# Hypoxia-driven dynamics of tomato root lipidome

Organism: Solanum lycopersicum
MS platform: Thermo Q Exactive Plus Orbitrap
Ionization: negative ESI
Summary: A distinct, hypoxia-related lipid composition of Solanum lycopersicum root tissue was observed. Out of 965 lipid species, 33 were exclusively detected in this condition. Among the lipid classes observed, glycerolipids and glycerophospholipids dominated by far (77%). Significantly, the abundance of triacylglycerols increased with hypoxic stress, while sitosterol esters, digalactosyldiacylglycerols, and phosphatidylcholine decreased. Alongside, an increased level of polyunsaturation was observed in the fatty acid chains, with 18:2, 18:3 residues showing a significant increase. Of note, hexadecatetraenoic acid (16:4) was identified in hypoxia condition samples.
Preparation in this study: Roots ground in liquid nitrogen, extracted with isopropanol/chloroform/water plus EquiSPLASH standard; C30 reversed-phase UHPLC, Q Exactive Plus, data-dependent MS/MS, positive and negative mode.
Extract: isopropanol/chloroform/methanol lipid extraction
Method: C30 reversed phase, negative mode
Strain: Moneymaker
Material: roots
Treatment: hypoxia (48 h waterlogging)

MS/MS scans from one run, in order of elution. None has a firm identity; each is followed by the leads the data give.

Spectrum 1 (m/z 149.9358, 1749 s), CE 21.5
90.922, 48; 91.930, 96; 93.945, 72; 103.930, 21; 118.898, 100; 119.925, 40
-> Reads as inorganic or metal-containing ion.

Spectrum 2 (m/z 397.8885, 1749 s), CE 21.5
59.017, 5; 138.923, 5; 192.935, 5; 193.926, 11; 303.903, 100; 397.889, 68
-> Reads as inorganic or metal-containing ion.

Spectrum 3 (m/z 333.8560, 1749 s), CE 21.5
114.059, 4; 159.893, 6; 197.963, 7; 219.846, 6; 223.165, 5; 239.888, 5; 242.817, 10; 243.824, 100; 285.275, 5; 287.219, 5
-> Reads as inorganic or metal-containing ion. This scan alone may not settle the call.

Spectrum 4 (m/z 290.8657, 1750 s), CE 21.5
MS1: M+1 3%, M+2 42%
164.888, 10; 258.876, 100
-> Reads as inorganic or metal-containing ion. This scan alone may not settle the call.

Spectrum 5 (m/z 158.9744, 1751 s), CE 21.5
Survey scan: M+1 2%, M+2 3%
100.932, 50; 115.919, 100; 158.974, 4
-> Reads as inorganic or metal-containing ion.

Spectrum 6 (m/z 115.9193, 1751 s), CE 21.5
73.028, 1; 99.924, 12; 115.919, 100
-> Reads as inorganic or metal-containing ion. This scan alone may not settle the call.

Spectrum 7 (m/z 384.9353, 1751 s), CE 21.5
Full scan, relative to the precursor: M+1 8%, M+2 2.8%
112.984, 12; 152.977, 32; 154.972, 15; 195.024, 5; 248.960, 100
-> Reads as inorganic or metal-containing ion.

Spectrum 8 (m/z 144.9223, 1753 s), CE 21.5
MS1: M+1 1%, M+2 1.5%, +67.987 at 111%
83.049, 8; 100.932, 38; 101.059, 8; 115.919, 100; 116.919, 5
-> Reads as inorganic or metal-containing ion.

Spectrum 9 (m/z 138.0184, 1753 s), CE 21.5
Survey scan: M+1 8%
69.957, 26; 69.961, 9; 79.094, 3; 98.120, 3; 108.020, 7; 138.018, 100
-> Reads as inorganic or metal-containing ion.

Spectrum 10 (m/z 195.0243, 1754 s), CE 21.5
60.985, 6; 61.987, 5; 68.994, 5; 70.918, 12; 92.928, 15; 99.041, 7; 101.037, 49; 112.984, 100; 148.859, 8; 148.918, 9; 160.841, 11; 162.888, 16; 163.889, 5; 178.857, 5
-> Reads as inorganic or metal-containing ion. The spectrum may be mixed.

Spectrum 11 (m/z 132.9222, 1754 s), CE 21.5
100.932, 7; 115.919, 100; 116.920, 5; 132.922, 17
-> Reads as inorganic or metal-containing ion. This scan alone may not settle the call.

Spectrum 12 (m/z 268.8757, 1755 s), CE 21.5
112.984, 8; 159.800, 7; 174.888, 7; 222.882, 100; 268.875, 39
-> Reads as inorganic or metal-containing ion. This scan alone may not settle the call.

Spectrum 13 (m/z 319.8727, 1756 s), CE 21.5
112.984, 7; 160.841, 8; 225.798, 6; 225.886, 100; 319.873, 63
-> Reads as inorganic or metal-containing ion.

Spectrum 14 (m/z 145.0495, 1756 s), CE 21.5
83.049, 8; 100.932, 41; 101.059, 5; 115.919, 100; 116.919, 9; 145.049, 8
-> Reads as inorganic or metal-containing ion. The spectrum may be mixed.

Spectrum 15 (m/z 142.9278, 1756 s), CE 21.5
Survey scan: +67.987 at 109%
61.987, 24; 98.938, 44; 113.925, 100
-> Reads as inorganic or metal-containing ion. This scan alone may not settle the call.

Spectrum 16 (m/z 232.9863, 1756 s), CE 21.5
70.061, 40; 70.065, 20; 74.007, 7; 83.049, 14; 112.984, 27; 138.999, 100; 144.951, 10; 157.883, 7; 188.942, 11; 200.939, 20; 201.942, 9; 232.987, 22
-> Reads as inorganic or metal-containing ion. This scan alone may not settle the call. The spectrum may be mixed.

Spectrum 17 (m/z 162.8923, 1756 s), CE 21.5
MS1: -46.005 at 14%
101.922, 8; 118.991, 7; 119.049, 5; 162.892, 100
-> Reads as inorganic or metal-containing ion. This scan alone may not settle the call.

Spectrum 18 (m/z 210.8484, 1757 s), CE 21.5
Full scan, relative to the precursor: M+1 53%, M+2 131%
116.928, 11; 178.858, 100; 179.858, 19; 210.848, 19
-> Reads as inorganic or metal-containing ion.

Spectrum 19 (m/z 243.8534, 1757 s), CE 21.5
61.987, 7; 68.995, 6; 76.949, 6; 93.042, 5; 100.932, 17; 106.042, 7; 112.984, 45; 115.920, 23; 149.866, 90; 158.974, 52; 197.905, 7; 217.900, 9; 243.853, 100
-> Reads as inorganic or metal-containing ion.

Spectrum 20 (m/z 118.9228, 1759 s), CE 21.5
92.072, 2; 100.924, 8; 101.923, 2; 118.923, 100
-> Reads as inorganic or metal-containing ion. This scan alone may not settle the call. The spectrum may be mixed.

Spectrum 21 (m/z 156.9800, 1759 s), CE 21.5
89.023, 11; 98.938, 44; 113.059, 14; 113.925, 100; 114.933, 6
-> Reads as inorganic or metal-containing ion.

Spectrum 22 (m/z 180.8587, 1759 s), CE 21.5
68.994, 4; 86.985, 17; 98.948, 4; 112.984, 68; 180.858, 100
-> Reads as inorganic or metal-containing ion. The spectrum may be mixed.

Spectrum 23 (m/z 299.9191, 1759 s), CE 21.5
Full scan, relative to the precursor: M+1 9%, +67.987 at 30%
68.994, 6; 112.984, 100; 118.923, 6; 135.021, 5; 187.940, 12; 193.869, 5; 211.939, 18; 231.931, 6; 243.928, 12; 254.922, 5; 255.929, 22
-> Reads as inorganic or metal-containing ion.

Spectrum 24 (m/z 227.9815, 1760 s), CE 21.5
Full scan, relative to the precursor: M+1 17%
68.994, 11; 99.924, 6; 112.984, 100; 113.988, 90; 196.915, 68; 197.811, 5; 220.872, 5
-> Reads as inorganic or metal-containing ion.

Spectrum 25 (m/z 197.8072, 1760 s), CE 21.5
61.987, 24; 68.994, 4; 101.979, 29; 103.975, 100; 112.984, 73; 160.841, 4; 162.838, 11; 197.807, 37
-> Reads as inorganic or metal-containing ion. The spectrum may be mixed.
